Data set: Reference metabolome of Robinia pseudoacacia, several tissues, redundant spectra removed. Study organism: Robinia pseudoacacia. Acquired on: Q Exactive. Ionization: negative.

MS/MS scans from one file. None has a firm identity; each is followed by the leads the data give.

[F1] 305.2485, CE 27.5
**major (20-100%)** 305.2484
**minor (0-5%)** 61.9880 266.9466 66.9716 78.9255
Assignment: The ion is C20H33O2-.

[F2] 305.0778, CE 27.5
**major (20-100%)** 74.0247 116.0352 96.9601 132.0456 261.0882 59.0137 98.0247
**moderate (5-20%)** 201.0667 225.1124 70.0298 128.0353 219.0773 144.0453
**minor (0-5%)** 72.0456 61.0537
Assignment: Mass differences fit CO2 to 261.0882. Small ions: 144.0453 C9H6NO-, 128.0353 C5H6NO3-, 116.0352 C4H6NO3-, 98.0247 C4H4NO2-, 74.0247 C2H4NO2-, 70.0298 C3H4NO-, 59.0137 C2H3O2-.

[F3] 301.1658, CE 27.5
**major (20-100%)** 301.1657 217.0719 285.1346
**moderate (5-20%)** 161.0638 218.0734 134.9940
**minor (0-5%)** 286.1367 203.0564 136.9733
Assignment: Tentative formulas, best first: C15H25O6- (61% of fragment height). Top candidate: [M-H]- of C15H26O6. Assuming C15H25O6-: peaks explained: 285.1346 C14H21O6-, 217.0719 C9H13O6-, 134.9940 C3H3O6-.

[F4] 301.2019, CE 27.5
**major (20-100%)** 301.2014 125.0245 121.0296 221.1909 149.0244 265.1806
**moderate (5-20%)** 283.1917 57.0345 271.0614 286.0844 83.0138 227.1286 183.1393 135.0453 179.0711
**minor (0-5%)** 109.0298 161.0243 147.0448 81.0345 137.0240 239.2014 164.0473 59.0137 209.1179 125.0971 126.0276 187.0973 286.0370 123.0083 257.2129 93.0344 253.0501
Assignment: [M-H]- of C16H30O5; a weak lead is xi-8-Hydroxyhexadecanedioic acid, O=C(O)CCCCCCCC(O)CCCCCCC(=O)O or something close to it. Class: Fatty Acyls.
Assigned peaks: 57.0345 C3H5O-; 83.0138 C4H3O2-; 109.0298 C6H5O2- (loss of C10H24O3); 121.0296 C7H5O2- (loss of C9H24O3); 125.0245 C6H5O3- (loss of C10H24O2); 135.0453 C8H7O2- (loss of C8H22O3); 183.1393 C11H19O2- (loss of C5H10O3); 221.1909 C15H25O- (loss of CH4O4); 227.1286 C12H19O4- (loss of C4H10O); 265.1806 C16H25O3- (loss of 2 H2O); 283.1917 C16H27O4- (loss of H2O); 301.2014 C16H29O5- precursor

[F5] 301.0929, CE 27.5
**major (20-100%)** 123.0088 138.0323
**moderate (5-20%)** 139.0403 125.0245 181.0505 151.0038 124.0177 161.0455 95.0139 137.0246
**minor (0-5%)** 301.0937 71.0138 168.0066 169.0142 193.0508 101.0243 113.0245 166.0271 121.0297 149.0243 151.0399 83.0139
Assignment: [M-H]- of C13H18O8; a weak lead is Tachioside, COc1cc(OC2OC(CO)C(O)C(O)C2O)ccc1O or something close to it. Class: Organooxygen compounds.
Candidates for C13H18O8 [M-H]-, with the chance of each: 18% Tachioside, COc1cc(OC2OC(CO)C(O)C(O)C2O)ccc1O; 5% Methoxybenzenediol + O-Hex, COc1cc(O)ccc1OC1OC(CO)C(O)C(O)C1O; 77% none of these
Assigned peaks: 71.0138 C3H3O2-; 95.0139 C5H3O2-; 125.0245 C6H5O3- (loss of C7H12O5); 137.0246 C7H5O3- (loss of C6H12O5); 138.0323 C7H6O3-•; 139.0403 C7H7O3- (loss of C6H10O5); 161.0455 C6H9O5- (loss of C7H8O3); 181.0505 C9H9O4- (loss of C4H8O4); 301.0937 C13H17O8- precursor

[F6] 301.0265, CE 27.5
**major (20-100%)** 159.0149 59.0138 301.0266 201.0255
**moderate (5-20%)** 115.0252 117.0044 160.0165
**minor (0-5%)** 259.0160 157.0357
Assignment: Small ions: 59.0138 C2H3O2-. Tentative formulas, best first: C7H14N2O7PS- (65% of fragment height).

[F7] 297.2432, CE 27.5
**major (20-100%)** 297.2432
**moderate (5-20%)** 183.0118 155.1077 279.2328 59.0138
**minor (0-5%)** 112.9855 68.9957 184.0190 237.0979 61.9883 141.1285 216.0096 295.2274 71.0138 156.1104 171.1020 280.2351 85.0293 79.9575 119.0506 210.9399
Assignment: Best ion formula, uncertain: C18H33O3-. This spectrum alone may not be enough to confirm it.
Assigned peaks: 59.0138 C2H3O2-; 71.0138 C3H3O2-; 141.1285 C9H17O- (loss of C9H16O2); 155.1077 C9H15O2- (loss of C9H18O); 171.1020 C9H15O3- (loss of C9H18); 279.2328 C18H31O2- (loss of H2O); 297.2432 C18H33O3- precursor

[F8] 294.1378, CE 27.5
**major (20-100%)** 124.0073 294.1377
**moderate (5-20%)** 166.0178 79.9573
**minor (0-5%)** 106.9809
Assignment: C12H24NO5S-; most likely C12H25NO5S as [M-H]-. No structure assigned. Class: Fatty Acyls.
Assigned peaks: 106.9809 C2H3O3S- (loss of C10H21NO2); 124.0073 C2H6NO3S- (loss of C10H18O2); 166.0178 C4H8NO4S- (loss of C8H16O); 294.1377 C12H24NO5S- precursor

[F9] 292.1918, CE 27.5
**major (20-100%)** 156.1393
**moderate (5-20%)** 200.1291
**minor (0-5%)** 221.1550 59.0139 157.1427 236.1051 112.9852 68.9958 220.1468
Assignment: [M-H]- of C17H27NO3, probably Nonivamide, CCCCCCCCC(=O)NCc1ccc(O)c(OC)c1. Class: Phenols.
Candidates for C17H27NO3 [M-H]-, with the chance of each: 74% Nonivamide, CCCCCCCCC(=O)NCc1ccc(O)c(OC)c1; 16% Nordihydrocapsaicin, COc1cc(CNC(=O)CCCCCC(C)C)ccc1O; 10% none of these
Assigned peaks: 156.1393 C9H18NO- (piece *NC(=O)CCCCCCCC); 200.1291 C10H18NO3- (loss of C7H8); 221.1550 C14H21O2- (loss of C3H5NO)

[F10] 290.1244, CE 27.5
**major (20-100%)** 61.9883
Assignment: Best ion formula, uncertain: C12H20NO7-.

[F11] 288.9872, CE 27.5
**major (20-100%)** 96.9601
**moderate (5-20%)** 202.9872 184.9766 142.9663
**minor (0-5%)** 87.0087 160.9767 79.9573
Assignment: Best ion formula, uncertain: C6H9O11S-.
Assigned peaks: 96.9601 HO4S- (loss of C6H8O7); 142.9663 CH3O6S- (loss of C5H6O5); 184.9766 C3H5O7S- (loss of C3H4O4); 202.9872 C3H7O8S- (loss of C3H2O3)

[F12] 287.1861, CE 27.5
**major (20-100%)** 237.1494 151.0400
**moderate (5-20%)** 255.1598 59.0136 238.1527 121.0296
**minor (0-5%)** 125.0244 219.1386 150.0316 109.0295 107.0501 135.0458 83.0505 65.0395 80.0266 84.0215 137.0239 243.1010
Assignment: Best ion formula, uncertain: C15H27O5-.
Assigned peaks: 59.0136 C2H3O2-; 121.0296 C7H5O2- (loss of C8H22O3); 151.0400 C8H7O3- (loss of C7H20O2); 237.1494 C14H21O3- (loss of CH6O2); 255.1598 C14H23O4- (loss of CH4O)

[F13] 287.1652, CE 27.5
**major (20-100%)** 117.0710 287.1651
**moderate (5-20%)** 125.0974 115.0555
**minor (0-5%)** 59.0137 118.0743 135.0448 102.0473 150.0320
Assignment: Tentatively the lipid FA 18:6;O (C18H24O3, [M-H]-).
Assigned peaks: 59.0137 C2H3O2-; 115.0555 C9H7- (loss of C9H16O3); 117.0710 C9H9- (loss of C9H14O3); 125.0974 C8H13O- (loss of C10H10O2); 287.1651 C18H23O3- precursor

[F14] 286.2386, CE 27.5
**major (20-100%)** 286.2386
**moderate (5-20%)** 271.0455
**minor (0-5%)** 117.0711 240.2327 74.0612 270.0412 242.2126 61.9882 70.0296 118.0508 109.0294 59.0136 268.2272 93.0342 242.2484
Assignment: The ion is C16H32NO3-.
Assigned peaks: 59.0136 C2H3O2-; 70.0296 C3H4NO-; 74.0612 C3H8NO-; 93.0342 C6H5O- (loss of C10H27NO2); 109.0294 C6H5O2- (loss of C10H27NO); 117.0711 C9H9- (loss of C7H23NO3); 118.0508 C4H8NO3- (loss of C12H24); 242.2126 C14H28NO2- (loss of C2H4O); 286.2386 C16H32NO3- precursor

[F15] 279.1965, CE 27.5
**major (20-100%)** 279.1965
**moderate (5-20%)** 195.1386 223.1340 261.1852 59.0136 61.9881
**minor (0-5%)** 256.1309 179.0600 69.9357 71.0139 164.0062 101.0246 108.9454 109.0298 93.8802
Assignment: Mass differences fit C4H8 to 223.1340. Small ions: 109.0298 C6H5O2-, 101.0246 C4H5O3-, 71.0139 C3H3O2-, 59.0136 C2H3O2-.

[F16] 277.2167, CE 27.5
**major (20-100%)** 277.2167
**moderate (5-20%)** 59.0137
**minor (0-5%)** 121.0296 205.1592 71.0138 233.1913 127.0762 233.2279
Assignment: C18H29O2-; most likely C18H30O2 as [M-H]-. No structure assigned.
Assigned peaks: 59.0137 C2H3O2-; 71.0138 C3H3O2-; 121.0296 C7H5O2- (loss of C11H24); 127.0762 C7H11O2- (loss of C11H18); 205.1592 C14H21O- (loss of C4H8O); 233.1913 C16H25O- (loss of C2H4O); 233.2279 C17H29- (loss of CO2); 277.2167 C18H29O2- precursor
